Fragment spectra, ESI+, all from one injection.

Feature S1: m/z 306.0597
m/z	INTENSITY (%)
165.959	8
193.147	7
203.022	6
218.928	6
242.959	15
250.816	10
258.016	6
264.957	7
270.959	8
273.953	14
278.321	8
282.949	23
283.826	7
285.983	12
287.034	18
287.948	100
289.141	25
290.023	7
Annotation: Reads as inorganic or metal-containing ion. Estimated probability 0.65. Eluted at 2.1 min.

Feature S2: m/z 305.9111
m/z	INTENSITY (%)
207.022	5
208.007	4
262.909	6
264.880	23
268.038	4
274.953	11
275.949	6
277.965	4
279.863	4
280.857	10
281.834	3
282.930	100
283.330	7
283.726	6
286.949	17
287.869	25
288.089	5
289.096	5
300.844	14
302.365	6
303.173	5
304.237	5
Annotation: Reads as inorganic or metal-containing ion. Estimated probability 0.65. Eluted at 1.1 min.

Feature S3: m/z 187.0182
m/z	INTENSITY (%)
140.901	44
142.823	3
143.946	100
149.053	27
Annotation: Reads as inorganic or metal-containing ion. Estimated probability 0.65. Eluted at 19.0 min.

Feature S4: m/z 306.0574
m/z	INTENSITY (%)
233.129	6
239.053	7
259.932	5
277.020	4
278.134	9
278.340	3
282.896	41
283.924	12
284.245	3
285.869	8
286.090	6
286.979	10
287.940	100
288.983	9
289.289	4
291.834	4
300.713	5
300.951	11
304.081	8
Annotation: Reads as inorganic or metal-containing ion. Estimated probability 0.65. Eluted at 2.0 min.

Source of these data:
Source: Fungi
Instrument: amaZon X
Preparation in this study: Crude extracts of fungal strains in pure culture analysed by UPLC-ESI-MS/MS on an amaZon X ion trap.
Sample: setting: root endosphere isolate; material: crude extract of pure fungal culture; method: UPLC-ESI-MS/MS, amaZon X
Study: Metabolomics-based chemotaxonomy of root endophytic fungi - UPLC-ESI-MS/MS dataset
